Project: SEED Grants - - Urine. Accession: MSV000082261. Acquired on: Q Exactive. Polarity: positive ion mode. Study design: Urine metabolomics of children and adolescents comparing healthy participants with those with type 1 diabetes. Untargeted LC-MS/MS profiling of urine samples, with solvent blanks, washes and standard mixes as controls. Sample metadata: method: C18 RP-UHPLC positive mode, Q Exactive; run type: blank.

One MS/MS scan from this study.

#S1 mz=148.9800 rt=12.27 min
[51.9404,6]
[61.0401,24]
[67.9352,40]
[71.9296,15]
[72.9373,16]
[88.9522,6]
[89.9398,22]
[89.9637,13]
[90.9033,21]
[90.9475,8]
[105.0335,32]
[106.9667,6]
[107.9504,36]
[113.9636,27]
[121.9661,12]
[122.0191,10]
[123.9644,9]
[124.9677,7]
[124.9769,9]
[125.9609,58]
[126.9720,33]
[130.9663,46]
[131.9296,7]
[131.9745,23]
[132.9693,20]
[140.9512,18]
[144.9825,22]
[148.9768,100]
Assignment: Reads as inorganic or metal-containing ion.
